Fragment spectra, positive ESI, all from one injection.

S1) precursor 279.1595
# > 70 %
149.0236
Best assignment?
[M+H]+ of C16H22O4; a weak lead is Dibutyl phthalate, CCCCOC(=O)c1ccccc1C(=O)OCCCC or something close to it. Likely class: Benzene and substituted derivatives. RT 241 s. CE 30.
Peaks: 149.0236 = C8H5O3+
Ranked candidates for C16H22O4 [M+H]+: 48% Dibutyl phthalate, CCCCOC(=O)c1ccccc1C(=O)OCCCC | 7% Diisobutyl phthalate, CC(C)COC(=O)c1ccccc1C(=O)OCC(C)C | 5% Octyl hydrogen phthalate, CCCCCCCCOC(=O)c1ccccc1C(=O)O | 40% other

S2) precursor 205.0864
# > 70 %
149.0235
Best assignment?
Tentative composition C12H13O3+. RT 241 s. CE 30.
Peaks: 149.0235 = C8H5O3+ loss of C4H8

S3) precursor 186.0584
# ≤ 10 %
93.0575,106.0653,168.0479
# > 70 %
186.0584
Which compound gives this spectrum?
Tentative composition C8H12NO2S+. The call may need more than this one scan. RT 242 s. CE 30.
Peaks: 186.0584 = C8H12NO2S+ (precursor) | 168.0479 = C8H10NOS+ loss of H2O | 106.0653 = C7H8N+ loss of CH4O2S | 93.0575 = C6H7N+•

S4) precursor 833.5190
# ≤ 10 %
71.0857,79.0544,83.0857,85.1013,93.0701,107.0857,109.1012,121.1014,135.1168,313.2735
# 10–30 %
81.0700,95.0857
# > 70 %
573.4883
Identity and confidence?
Tentatively the lipid PI 34:3 (C43H77O13P, [M+H]+). RT 243 s. CE 30.
Peaks: 573.4883 = C37H65O4+ | 313.2735 = C19H37O3+ | 121.1014 = C9H13+ | 109.1012 = C8H13+ | 107.0857 = C8H11+ | 95.0857 = C7H11+ | 93.0701 = C7H9+ | 85.1013 = C6H13+ | 83.0857 = C6H11+ | 81.0700 = C6H9+ | 79.0544 = C6H7+ | 71.0857 = C5H11+

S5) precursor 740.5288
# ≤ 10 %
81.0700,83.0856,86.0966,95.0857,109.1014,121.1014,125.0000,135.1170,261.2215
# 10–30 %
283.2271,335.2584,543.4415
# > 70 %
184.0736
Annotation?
Low-mass fragments fit 86.0966 C5H12N+. Formula candidates: C39H75NNaO10+, score 0.28. RT 244 s. CE 30.

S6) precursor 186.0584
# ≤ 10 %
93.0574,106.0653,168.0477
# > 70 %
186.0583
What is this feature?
Tentative composition C8H12NO2S+. The call may need more than this one scan. RT 244 s. CE 30.
Peaks: 186.0583 = C8H12NO2S+ (precursor) | 168.0477 = C8H10NOS+ loss of H2O | 106.0653 = C7H8N+ loss of CH4O2S | 93.0574 = C6H7N+•

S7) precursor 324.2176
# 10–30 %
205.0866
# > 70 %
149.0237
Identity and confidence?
[M+NH4]+ of C18H26O4; probably Dipentyl phthalate, CCCCCOC(=O)c1ccccc1C(=O)OCCCCC or a near isomer. Likely class: Benzene and substituted derivatives. RT 246 s. CE 30.
Peaks: 149.0237 = C8H5O3+

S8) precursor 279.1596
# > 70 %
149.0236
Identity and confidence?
[M+H]+ of C16H22O4; a weak lead is Dibutyl phthalate, CCCCOC(=O)c1ccccc1C(=O)OCCCC or something close to it. Likely class: Benzene and substituted derivatives. RT 246 s. CE 30.
Peaks: 149.0236 = C8H5O3+
Ranked candidates for C16H22O4 [M+H]+: 48% Dibutyl phthalate, CCCCOC(=O)c1ccccc1C(=O)OCCCC | 7% Diisobutyl phthalate, CC(C)COC(=O)c1ccccc1C(=O)OCC(C)C | 5% Octyl hydrogen phthalate, CCCCCCCCOC(=O)c1ccccc1C(=O)O | 40% other

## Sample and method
Sample origin: Arabidopsis thaliana
Instrument: Thermo Q Exactive HF hybrid Orbitrap
Sample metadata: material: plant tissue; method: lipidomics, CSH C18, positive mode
Dataset: Arabidopsis Nit1 knockout metabolomics
Accession: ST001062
